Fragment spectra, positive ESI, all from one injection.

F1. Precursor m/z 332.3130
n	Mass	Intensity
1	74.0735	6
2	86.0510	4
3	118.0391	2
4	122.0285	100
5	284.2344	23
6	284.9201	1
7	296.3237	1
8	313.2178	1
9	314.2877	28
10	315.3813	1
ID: Composition C19H42NO3+; not identified further. This scan alone may not settle the call. Some main peaks are unassigned, so the spectrum may be mixed. RT = 17.3 min

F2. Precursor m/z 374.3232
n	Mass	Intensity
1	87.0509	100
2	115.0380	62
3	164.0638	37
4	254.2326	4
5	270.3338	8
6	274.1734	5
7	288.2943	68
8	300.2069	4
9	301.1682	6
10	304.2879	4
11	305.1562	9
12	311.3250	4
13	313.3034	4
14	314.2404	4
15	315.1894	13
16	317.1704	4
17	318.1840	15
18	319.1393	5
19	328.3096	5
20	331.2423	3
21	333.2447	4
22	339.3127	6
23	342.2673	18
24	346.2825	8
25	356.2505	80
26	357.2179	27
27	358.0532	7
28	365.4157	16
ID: Best ion formula, uncertain: C21H44NO4+. This scan alone may not settle the call. Some main peaks are unassigned, so the spectrum may be mixed. RT = 17.4 min

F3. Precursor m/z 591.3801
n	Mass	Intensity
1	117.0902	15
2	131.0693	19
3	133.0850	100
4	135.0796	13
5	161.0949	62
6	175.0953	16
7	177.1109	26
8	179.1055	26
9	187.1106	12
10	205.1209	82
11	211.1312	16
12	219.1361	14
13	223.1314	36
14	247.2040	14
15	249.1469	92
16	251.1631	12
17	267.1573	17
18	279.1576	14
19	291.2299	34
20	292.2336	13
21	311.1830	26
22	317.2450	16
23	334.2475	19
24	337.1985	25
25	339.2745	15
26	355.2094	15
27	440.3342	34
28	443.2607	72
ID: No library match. Tentative formulas, best first: C29H55N2O10+ (96% of fragment height). RT = 17.4 min

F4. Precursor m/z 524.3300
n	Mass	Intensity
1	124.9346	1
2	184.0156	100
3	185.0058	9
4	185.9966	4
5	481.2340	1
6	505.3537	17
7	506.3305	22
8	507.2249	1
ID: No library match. Tentative formulas, best first: C25H51NO8P+ (48% of fragment height). RT = 17.5 min

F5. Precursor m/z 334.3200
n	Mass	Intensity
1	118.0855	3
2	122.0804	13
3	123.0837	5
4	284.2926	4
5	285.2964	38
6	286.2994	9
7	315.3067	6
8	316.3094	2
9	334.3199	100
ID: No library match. No confident formula. Low-mass fragments fit 122.0804 C4H12NO3+, 118.0855 C5H12NO2+. RT = 17.5 min

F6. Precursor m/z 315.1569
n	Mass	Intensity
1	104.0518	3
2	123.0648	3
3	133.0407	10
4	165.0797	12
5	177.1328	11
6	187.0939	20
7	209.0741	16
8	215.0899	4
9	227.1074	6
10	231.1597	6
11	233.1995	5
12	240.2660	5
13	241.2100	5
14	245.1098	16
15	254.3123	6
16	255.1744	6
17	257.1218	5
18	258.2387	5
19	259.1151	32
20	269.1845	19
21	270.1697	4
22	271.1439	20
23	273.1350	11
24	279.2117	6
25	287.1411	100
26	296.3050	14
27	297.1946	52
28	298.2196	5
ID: Best ion formula, uncertain: C19H23O4+. This scan alone may not settle the call. RT = 17.6 min

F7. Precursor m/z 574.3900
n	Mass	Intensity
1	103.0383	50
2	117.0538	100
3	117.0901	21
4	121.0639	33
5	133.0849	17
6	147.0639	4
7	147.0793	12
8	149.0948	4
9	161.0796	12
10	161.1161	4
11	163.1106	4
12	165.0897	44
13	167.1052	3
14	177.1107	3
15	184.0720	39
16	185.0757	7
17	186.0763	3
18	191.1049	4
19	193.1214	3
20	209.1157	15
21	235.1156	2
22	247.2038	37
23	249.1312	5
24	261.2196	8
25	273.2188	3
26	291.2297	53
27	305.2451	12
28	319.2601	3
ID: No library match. Tentative formulas, best first: C30H56NO9+ (97% of fragment height). Low-mass fragments fit 117.0538 C5H9O3+, 103.0383 C4H7O3+. RT = 17.7 min

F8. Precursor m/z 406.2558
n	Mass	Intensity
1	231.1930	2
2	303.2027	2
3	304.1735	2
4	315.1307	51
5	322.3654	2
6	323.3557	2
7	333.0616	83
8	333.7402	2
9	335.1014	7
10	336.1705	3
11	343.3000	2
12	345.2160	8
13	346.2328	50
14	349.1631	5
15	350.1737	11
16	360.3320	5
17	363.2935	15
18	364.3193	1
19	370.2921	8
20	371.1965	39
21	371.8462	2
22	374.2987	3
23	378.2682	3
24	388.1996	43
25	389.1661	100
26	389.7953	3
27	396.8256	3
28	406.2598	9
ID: Best ion formula, uncertain: C23H36NO5+. This scan alone may not settle the call. Some main peaks are unassigned, so the spectrum may be mixed. RT = 17.7 min

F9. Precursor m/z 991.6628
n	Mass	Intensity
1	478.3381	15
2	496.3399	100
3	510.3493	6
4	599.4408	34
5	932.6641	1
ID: Composition C48H101N2O14P2+; not identified further. This scan alone may not settle the call. Estimated probability 0.97. RT = 17.7 min.
Peak formulas, by exact mass: 496.3399 C31H46NO4+ | 510.3493 C25H53NO7P+ | 599.4408 C29H63N2O10+

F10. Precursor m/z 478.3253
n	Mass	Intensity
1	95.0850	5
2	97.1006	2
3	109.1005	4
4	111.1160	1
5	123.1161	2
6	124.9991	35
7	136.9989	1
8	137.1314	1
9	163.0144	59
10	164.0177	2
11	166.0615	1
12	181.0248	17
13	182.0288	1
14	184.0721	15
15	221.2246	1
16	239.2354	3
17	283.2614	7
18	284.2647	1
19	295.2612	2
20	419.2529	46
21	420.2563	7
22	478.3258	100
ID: Likely the lipid LPC O-16:2 (C24H48NO6P, [M+H]+). Estimated probability 0.72. RT = 17.7 min.
Peak formulas, by exact mass: 95.0850 C7H11+ | 109.1005 C8H13+ | 124.9991 C2H6O4P+ | 163.0144 C5H8O4P+ | 181.0248 C5H10O5P+ | 184.0721 C5H15NO4P+ | 239.2354 C16H31O+ | 283.2614 C18H35O2+ | 419.2529 C21H40O6P+ loss of C3H9N | 478.3258 C24H49NO6P+ (precursor)

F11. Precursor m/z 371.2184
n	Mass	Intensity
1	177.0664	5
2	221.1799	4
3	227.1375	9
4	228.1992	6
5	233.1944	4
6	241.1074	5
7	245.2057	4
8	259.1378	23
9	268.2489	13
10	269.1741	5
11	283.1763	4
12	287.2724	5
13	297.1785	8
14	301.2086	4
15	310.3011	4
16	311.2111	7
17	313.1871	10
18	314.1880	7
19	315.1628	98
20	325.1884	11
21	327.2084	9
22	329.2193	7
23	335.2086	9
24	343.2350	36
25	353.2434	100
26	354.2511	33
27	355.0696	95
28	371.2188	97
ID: Best ion formula, uncertain: C23H31O4+. This scan alone may not settle the call. Some main peaks are unassigned, so the spectrum may be mixed. RT = 17.8 min

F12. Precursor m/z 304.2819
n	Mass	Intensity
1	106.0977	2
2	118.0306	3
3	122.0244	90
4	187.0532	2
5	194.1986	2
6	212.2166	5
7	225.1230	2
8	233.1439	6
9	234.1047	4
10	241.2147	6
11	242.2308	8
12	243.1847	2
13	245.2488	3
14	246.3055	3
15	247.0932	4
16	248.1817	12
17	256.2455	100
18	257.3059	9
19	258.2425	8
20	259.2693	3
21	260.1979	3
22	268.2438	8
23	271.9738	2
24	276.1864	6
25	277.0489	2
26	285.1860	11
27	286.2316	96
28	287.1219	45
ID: Best ion formula, uncertain: C17H38NO3+. This scan alone may not settle the call. RT = 18.1 min

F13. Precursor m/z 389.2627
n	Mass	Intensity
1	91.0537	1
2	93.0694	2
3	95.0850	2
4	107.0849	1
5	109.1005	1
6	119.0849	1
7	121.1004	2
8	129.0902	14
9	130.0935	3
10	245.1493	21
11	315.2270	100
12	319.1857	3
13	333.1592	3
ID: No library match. Tentative formulas, best first: C19H37N2O6+ (89% of fragment height). RT = 18.1 min

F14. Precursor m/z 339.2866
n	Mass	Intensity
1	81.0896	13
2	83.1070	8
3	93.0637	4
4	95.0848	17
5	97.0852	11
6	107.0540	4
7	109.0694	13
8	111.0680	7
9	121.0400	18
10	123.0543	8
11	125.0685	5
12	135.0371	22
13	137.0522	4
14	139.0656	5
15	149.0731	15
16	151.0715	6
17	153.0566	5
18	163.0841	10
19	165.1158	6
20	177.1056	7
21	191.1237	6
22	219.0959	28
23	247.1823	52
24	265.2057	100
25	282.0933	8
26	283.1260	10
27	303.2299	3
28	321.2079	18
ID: Best ion formula, uncertain: C21H39O3+. This scan alone may not settle the call. Some main peaks are unassigned, so the spectrum may be mixed. RT = 18.2 min

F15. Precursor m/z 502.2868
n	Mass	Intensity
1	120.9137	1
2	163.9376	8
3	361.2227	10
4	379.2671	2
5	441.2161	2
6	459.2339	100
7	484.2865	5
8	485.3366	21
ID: Likely the lipid LPE 18:1 (C23H46NO7P, [M+Na]+). This scan alone may not settle the call. Estimated probability 0.74. RT = 18.2 min

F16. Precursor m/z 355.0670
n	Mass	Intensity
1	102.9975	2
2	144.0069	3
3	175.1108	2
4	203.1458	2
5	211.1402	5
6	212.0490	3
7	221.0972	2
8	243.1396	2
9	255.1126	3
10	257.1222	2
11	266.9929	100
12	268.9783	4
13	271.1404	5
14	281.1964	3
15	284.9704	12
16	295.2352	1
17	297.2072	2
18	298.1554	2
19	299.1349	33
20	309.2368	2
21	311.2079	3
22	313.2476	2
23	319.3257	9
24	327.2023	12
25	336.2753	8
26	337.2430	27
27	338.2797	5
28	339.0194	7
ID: Likely siloxane background ion. This scan alone may not settle the call. Estimated probability 0.93. RT = 18.2 min

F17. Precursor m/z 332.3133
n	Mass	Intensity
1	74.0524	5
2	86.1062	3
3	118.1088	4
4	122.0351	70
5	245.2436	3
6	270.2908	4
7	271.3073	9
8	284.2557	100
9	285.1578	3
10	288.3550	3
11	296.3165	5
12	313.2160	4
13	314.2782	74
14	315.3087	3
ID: Best ion formula, uncertain: C19H42NO3+. This scan alone may not settle the call. Estimated probability 0.89. RT = 18.3 min.
Peak formulas, by exact mass: 284.2557 C17H34NO2+ loss of C2H8O

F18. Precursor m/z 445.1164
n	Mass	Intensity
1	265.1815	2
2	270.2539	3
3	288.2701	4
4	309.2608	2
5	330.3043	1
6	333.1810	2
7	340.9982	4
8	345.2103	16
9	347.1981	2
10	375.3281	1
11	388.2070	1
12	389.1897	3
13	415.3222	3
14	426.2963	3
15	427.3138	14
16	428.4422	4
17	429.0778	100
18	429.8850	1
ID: Likely siloxane background ion. This scan alone may not settle the call. Estimated probability 0.93. RT = 18.4 min

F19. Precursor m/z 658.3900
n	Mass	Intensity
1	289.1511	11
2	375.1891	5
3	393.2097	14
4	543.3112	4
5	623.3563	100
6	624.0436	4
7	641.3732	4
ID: C37H56NO9+; most likely C37H52O9 as [M+NH4]+. No structure assigned. This scan alone may not settle the call. Estimated probability 0.86. RT = 18.6 min.
Peak formulas, by exact mass: 393.2097 C18H33O9+ | 623.3563 C37H51O8+ loss of H2O + NH3

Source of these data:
Species: Homo sapiens
Instrument: LTQ Orbitrap Velos
Preparation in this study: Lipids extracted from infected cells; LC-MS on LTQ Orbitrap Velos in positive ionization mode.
Sample: method: lipidomics, positive ionization, LTQ Orbitrap Velos; material: cells; treatment: mock infection; strain: 2B4; time: 72 h post-infection; dose: MOI 5
Project: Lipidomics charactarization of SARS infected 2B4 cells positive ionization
Tags: proteomics
